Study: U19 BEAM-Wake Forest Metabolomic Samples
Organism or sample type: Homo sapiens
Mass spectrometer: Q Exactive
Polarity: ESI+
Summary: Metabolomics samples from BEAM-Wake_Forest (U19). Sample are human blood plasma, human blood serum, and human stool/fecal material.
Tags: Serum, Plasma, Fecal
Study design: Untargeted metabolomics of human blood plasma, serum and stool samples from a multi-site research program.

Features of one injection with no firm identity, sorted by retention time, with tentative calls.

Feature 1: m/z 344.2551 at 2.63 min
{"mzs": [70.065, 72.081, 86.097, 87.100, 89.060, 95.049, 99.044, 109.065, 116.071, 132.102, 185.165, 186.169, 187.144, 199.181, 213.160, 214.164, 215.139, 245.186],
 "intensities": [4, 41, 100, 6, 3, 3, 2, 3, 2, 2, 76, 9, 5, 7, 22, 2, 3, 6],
 "ann": ["C4H8N+", "C4H10N+", "C5H12N+", "", "", "", "", "", "", "", "C10H21N2O+", "", "C9H19N2O2+", "C11H23N2O+", "C11H21N2O2+", "", "", "C12H25N2O3+ loss of C5H9NO"]}
Which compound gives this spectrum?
[M+H]+ of C17H33N3O4; a weak lead is Val-Leu-Ile, CCC(C)C(NC(=O)C(CC(C)C)NC(=O)C(N)C(C)C)C(=O)O or something close to it. Likely class: Polypeptides.
Structure candidates for C17H33N3O4 [M+H]+, most likely first: 0.06 Val-Ile-Ile, CCC(C)C(NC(=O)C(NC(=O)C(N)C(C)C)C(C)CC)C(=O)O; 0.04 Val-Ile-Leu, CCC(C)C(NC(=O)C(N)C(C)C)C(=O)NC(CC(C)C)C(=O)O; 0.03 Val-Leu-Ile, CCC(C)C(NC(=O)C(CC(C)C)NC(=O)C(N)C(C)C)C(=O)O; 0.87 not listed

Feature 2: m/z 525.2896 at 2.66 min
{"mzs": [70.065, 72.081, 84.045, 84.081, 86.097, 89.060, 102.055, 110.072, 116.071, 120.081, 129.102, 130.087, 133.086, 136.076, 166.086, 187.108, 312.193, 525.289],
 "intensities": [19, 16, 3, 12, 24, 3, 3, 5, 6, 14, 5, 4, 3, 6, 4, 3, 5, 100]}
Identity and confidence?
Low-mass fragments fit 136.076 C8H10NO+, 133.086 C6H13O3+, 130.087 C6H12NO2+, 129.102 C6H13N2O+, 120.081 C8H10N+, 116.071 C5H10NO2+, 110.072 C5H8N3+, 102.055 C4H8NO2+, 89.060 C4H9O2+, 86.097 C5H12N+, 84.081 C5H10N+, 84.045 C4H6NO+, 72.081 C4H10N+, 70.065 C4H8N+. Tentative formulas, best first: C23H42N4NaO8+ (97% of fragment height). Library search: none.

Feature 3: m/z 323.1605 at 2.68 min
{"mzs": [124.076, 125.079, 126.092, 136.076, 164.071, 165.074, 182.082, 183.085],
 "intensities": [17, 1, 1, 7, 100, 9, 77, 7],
 "ann": ["C7H10NO+", "", "", "C8H10NO+", "C9H10NO2+", "", "C9H12NO3+", ""]}
What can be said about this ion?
Tentative composition C16H23N2O5+.

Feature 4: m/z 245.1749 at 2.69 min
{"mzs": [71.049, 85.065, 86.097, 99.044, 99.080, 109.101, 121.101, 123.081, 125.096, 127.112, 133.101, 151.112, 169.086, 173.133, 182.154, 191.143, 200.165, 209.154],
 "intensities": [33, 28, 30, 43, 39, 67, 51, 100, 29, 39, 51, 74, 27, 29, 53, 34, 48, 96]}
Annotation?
Losses from the precursor: 2 H2O to 209.154, 3 H2O to 191.143. Low-mass fragments fit 127.112 C8H15O+, 125.096 C8H13O+, 109.101 C8H13+, 99.080 C6H11O+, 99.044 C5H7O2+, 86.097 C5H12N+, 85.065 C5H9O+, 71.049 C4H7O+. Formula: undetermined. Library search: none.

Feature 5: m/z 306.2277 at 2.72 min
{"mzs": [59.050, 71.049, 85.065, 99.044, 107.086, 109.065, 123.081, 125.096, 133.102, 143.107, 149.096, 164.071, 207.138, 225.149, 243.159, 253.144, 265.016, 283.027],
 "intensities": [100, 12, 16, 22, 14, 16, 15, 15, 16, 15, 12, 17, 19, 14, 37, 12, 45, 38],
 "ann": ["C3H7O+", "C4H7O+", "C5H9O+", "C5H7O2+", "C8H11+", "C7H9O+", "C8H11O+", "C8H13O+", "C10H13+", "C8H15O2+", "C10H13O+", "", "C13H19O2+ loss of C2H13NO3", "C13H21O3+ loss of C2H11NO2", "C13H23O4+ loss of C2H9NO", "", "", ""]}
Best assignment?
Ion C15H32NO5+, likely [M+NH4]+ of C15H28O5; structure open. A better scan would help confirm this.

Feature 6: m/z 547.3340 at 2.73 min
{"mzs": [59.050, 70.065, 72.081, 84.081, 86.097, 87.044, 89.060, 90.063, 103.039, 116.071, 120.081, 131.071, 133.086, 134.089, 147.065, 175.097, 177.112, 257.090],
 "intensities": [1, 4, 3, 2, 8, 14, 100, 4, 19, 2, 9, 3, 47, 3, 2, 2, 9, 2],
 "ann": ["", "", "", "", "", "C4H7O2+", "C4H9O2+ (piece *CCOCCO)", "", "C4H7O3+", "", "", "", "C6H13O3+ (piece *CCOCCOCCO)", "", "", "", "C8H17O4+ (piece *CCOCCOCCOCCO)", ""]}
What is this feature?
Likely dodecaethylene glycol, OCCOCCOCCOCCOCCOCCOCCOCCOCCOCCOCCOCCO (C24H50O13, [M+H]+). Likely class: Organooxygen compounds.
Structure candidates for C24H50O13 [M+H]+, most likely first: 0.81 dodecaethylene glycol, OCCOCCOCCOCCOCCOCCOCCOCCOCCOCCOCCOCCO; 0.19 not listed

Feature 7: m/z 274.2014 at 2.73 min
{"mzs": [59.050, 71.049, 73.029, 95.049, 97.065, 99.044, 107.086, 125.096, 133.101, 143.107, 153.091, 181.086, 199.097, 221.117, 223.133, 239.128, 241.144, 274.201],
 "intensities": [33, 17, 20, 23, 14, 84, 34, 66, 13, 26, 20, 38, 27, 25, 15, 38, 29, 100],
 "ann": ["C3H7O+", "C4H7O+", "C3H5O2+", "C6H7O+", "C6H9O+", "C5H7O2+", "C8H11+", "C8H13O+", "C10H13+", "C8H15O2+", "", "", "", "", "", "", "", "precursor"]}
What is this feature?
Ion C14H28NO4+, likely [M+NH4]+ of C14H24O4; structure open.

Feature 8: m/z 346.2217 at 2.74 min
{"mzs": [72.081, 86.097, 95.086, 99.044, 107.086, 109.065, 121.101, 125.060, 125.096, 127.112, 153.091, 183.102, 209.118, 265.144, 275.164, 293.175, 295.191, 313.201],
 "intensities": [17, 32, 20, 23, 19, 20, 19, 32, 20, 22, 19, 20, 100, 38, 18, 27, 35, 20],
 "ann": ["", "", "C7H11+", "C5H7O2+", "C8H11+", "C7H9O+", "", "C7H9O2+", "C8H13O+", "C8H15O+", "C9H13O2+", "C10H15O3+", "", "C15H21O4+ loss of C2H11NO2", "C17H23O3+ loss of H9NO3", "C17H25O4+ loss of 2 H2O + NH3", "", ""]}
Best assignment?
Tentative composition C17H32NO6+.

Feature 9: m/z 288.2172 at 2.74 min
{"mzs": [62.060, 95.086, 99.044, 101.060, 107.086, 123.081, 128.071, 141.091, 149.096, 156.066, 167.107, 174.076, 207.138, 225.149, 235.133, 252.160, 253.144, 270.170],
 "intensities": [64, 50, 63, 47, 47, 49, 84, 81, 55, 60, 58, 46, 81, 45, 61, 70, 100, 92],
 "ann": ["", "C7H11+", "C5H7O2+", "C5H9O2+", "C8H11+", "C8H11O+", "", "C8H13O2+", "C10H13O+", "C7H10NO3+", "", "C7H12NO4+", "C13H19O2+ loss of C2H11NO2", "C13H21O3+ loss of C2H9NO", "", "", "", ""]}
Which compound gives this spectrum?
Tentative composition C15H30NO4+.

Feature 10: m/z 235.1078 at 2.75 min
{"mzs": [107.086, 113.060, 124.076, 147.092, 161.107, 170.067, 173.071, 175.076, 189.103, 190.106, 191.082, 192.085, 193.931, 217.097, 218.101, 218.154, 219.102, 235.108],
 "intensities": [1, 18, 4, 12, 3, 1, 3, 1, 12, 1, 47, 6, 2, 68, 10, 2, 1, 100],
 "ann": ["", "C6H9O2+", "C7H10NO+", "C9H11N2+ loss of C3H4O3", "", "", "C10H9N2O+ loss of C2H6O2", "", "C11H13N2O+ loss of CH2O2", "", "C10H11N2O2+ loss of C2H4O", "", "", "C12H13N2O2+ loss of H2O", "", "", "", "precursor"]}
Which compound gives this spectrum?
Tentatively 4-(2-hydroxyethyl)-6,7-dimethyl-1H-quinoxaline-2,3-dione, Cc1cc2[nH]c(=O)c(=O)n(CCO)c2cc1C (C12H14N2O3, [M+H]+).
Structure candidates for C12H14N2O3 [M+H]+, most likely first: 0.54 4-(2-hydroxyethyl)-6,7-dimethyl-1H-quinoxaline-2,3-dione, Cc1cc2[nH]c(=O)c(=O)n(CCO)c2cc1C; 0.46 not listed

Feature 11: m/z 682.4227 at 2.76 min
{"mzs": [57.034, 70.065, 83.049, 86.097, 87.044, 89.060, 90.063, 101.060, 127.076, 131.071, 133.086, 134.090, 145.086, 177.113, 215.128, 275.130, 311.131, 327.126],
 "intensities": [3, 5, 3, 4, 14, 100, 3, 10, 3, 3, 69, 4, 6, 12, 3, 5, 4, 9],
 "ann": ["", "", "", "", "C4H7O2+", "C4H9O2+", "", "C5H9O2+", "", "", "C6H13O3+", "", "C7H13O3+", "C8H17O4+", "", "", "", ""]}
Identity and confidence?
Ion C29H64NO16+, likely [M+NH4]+ of C29H60O16; structure open.
Structure candidates for C29H60O16 [M+NH4]+, most likely first: 0.09 OCCOCCOCCOCCOCCOCCOCCOCC(O)COCCOCCOCCOCCOCCOCCO (in silico); 0.05 COC(O)COCCOCCOCCOCCOCCOCCOCCOCCOCCOCCOCCOCCOCCO; 0.03 OCCOCCOCCOCCOCCOCCOCC(O)CC(O)COCCOCCOCCOCCOCCOCCO (in silico); 0.83 not listed

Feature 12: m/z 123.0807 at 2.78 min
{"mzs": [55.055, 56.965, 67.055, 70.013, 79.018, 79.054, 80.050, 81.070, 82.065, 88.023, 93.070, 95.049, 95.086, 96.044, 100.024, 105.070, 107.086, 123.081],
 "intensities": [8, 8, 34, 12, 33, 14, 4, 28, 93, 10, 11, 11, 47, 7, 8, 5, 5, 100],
 "ann": ["C4H7+ loss of C4H4O", "", "C5H7+ loss of C3H4O", "", "C5H3O+ loss of C3H8", "C6H7+ loss of C2H4O", "", "C6H9+ loss of C2H2O", "", "", "C7H9+ loss of CH2O", "C6H7O+ loss of C2H4", "C7H11+ loss of CO", "", "", "C8H9+ loss of H2O", "", "precursor"]}
Which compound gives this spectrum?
Ion C8H11O+, likely [M+H]+ of C8H10O; structure open.

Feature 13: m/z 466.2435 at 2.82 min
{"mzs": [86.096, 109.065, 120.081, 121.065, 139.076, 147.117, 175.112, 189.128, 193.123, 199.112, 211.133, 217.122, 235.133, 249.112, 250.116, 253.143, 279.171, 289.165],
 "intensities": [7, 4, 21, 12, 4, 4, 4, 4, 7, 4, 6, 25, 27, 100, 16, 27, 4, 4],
 "ann": ["", "", "", "C8H9O+", "C8H11O2+", "C11H15+", "C12H15O+", "C13H17O+", "C12H17O2+", "C14H15O+", "C12H19O3+", "C14H17O2+", "C14H19O3+", "C14H17O4+", "", "C14H21O4+", "", "C14H25O6+"]}
Annotation?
Tentative composition C24H36NO8+.

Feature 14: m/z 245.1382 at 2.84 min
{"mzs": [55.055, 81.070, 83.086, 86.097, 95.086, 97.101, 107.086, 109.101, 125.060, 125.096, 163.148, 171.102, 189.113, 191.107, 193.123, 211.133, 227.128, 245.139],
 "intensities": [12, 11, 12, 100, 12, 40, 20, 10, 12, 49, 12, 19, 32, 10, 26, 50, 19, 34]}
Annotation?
Losses from the precursor: H2O to 227.128, 3 H2O to 191.107, C6H10O5 to 83.086. Low-mass fragments fit 171.102 C9H15O3+, 125.096 C8H13O+, 125.060 C7H9O2+, 109.101 C8H13+, 107.086 C8H11+, 97.101 C7H13+, 95.086 C7H11+, 86.097 C5H12N+, 83.086 C6H11+, 81.070 C6H9+, 55.055 C4H7+. Formula: undetermined. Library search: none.

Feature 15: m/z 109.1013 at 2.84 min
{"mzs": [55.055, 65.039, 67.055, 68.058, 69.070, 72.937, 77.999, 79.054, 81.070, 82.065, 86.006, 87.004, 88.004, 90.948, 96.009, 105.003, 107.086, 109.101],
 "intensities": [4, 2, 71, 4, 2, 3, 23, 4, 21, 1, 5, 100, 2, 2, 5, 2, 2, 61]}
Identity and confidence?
Ion formula C8H13+; adduct and structure open. A better scan would help confirm this.

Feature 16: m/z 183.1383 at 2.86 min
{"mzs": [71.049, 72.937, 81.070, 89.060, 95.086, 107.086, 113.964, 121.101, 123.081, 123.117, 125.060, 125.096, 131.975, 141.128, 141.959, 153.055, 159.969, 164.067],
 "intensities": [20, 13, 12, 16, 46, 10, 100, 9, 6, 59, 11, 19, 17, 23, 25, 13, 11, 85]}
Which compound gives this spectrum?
Ion C11H19O2+, likely [M+H]+ of C11H18O2; structure open. Some main peaks are unassigned, so the spectrum may be mixed.

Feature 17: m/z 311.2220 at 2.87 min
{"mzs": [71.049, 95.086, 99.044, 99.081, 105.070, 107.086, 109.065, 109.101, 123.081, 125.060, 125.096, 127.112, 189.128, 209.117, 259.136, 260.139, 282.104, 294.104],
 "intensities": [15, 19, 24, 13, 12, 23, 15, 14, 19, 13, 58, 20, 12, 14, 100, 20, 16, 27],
 "ann": ["C4H7O+", "C7H11+", "C5H7O2+", "C6H11O+", "C8H9+", "C8H11+", "C7H9O+", "C8H13+", "C8H11O+", "C7H9O2+", "C8H13O+", "C8H15O+", "", "C12H17O3+", "", "", "", ""]}
Best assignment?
Ion C18H31O4+, likely [M+H]+ of C18H30O4; structure open.

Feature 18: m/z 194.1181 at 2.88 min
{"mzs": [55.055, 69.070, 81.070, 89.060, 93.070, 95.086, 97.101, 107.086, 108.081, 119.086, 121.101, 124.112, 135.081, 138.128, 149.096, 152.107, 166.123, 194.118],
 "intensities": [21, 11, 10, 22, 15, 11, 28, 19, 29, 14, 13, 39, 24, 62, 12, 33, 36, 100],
 "ann": ["C4H7+", "C5H9+", "C6H9+", "", "C7H9+", "C7H11+ loss of C4H5NO2", "C7H13+ loss of C4H3NO2", "C8H11+ loss of C3H5NO2", "C7H10N+ loss of C4H6O2", "C9H11+ loss of C2H5NO2", "", "C8H14N+ loss of C3H2O2", "C9H11O+ loss of C2H5NO", "C9H16N+ loss of C2O2", "C10H13O+ loss of CH3NO", "C9H14NO+ loss of C2H2O", "C10H16NO+ loss of CO", "precursor"]}
Identity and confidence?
Tentative composition C11H16NO2+.

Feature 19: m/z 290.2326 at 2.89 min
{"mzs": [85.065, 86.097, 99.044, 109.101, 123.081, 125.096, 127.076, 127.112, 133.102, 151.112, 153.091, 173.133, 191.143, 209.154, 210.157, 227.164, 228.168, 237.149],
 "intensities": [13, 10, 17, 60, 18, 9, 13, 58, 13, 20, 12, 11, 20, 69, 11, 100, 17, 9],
 "ann": ["C5H9O+", "", "C5H7O2+", "C8H13+", "C8H11O+", "C8H13O+", "C7H11O2+", "C8H15O+", "C10H13+", "C10H15O+", "C9H13O2+", "C13H17+", "C13H19O+ loss of C2H13NO3", "C13H21O2+ loss of C2H11NO2", "", "C13H23O3+ loss of C2H9NO", "", ""]}
What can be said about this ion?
Ion C15H32NO4+, likely [M+NH4]+ of C15H28O4; structure open.

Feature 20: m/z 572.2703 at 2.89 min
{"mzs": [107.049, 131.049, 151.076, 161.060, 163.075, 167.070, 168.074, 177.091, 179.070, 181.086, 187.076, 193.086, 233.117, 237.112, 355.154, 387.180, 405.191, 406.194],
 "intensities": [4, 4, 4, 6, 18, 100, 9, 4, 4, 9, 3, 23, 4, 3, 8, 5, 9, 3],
 "ann": ["C7H7O+", "C9H7O+", "", "C10H9O2+", "C10H11O2+", "C9H11O3+", "", "", "C10H11O3+", "C10H13O3+", "", "C11H13O3+", "C14H17O3+", "", "", "", "C22H29O7+", ""]}
Annotation?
[M+NH4]+ of C27H38O12; a weak lead is Ssioriside, COc1cc(CC(CO)C(COC2OCC(O)C(O)C2O)Cc2cc(OC)c(O)c(OC)c2)cc(OC)c1O or something close to it.
Structure candidates for C27H38O12 [M+NH4]+, most likely first: 0.69 Ssioriside, COc1cc(CC(CO)C(COC2OCC(O)C(O)C2O)Cc2cc(OC)c(O)c(OC)c2)cc(OC)c1O; 0.31 not listed

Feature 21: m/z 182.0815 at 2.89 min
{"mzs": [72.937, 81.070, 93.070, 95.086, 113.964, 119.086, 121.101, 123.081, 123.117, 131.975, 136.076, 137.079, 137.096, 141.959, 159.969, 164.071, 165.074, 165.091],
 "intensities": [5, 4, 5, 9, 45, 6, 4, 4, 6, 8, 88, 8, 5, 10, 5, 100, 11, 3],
 "ann": ["", "", "C7H9+ loss of C2H3NO3", "C7H11+ loss of C2HNO3", "", "", "", "C8H11O+ loss of CHNO2", "", "", "C8H10NO+ loss of CH2O2", "", "", "", "", "C9H10NO2+ loss of H2O", "", ""]}
Identity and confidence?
Ion C9H12NO3+, likely [M+H]+ of C9H11NO3; structure open.

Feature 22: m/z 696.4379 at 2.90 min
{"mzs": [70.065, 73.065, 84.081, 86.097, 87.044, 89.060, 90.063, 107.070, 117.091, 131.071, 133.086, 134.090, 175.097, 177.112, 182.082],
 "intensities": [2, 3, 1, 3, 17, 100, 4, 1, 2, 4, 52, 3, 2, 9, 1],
 "ann": ["", "", "", "", "C4H7O2+", "C4H9O2+ (piece *CCOCCO)", "", "", "", "C6H11O3+", "C6H13O3+ (piece *CCOCCOCCO)", "", "", "C8H17O4+ (piece *CCOCCOCCOCCO)", ""]}
What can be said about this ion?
Likely HO-PEG15-OH, OCCOCCOCCOCCOCCOCCOCCOCCOCCOCCOCCOCCOCCOCCOCCO (C30H62O16, [M+NH4]+). Likely class: Organooxygen compounds.
Structure candidates for C30H62O16 [M+NH4]+, most likely first: 0.89 HO-PEG15-OH, OCCOCCOCCOCCOCCOCCOCCOCCOCCOCCOCCOCCOCCOCCOCCO; 0.11 not listed

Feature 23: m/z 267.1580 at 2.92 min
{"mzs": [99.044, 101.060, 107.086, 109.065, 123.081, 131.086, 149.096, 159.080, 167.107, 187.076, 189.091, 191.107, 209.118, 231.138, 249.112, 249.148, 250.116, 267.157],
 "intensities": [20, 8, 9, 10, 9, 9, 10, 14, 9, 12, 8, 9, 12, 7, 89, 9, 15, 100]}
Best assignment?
Low-mass fragments fit 149.096 C10H13O+, 131.086 C10H11+, 123.081 C8H11O+, 109.065 C7H9O+, 107.086 C8H11+, 101.060 C5H9O2+, 99.044 C5H7O2+. Formula: undetermined. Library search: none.

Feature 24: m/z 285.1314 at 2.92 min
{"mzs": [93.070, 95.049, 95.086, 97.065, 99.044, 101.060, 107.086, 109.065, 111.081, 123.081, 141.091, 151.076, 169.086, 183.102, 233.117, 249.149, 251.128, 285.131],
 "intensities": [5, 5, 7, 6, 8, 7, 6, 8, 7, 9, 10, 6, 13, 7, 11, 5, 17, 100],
 "ann": ["C7H9+", "C6H7O+", "C7H11+", "C6H9O+", "C5H7O2+", "C5H9O2+", "C8H11+", "C7H9O+", "C7H11O+", "C8H11O+", "C8H13O2+", "C9H11O2+", "C9H13O3+", "C10H15O3+", "", "", "", "precursor"]}
What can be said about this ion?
Tentative composition C12H22NaO6+. This ion alone may not settle the call.

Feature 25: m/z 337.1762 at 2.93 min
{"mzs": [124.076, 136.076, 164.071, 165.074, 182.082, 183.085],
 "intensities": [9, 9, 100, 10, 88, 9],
 "ann": ["C7H10NO+", "C8H10NO+", "C9H10NO2+", "", "C9H12NO3+", ""]}
Best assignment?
Ion C17H25N2O5+, likely [M+H]+ of C17H24N2O5; structure open. A better scan would help confirm this.
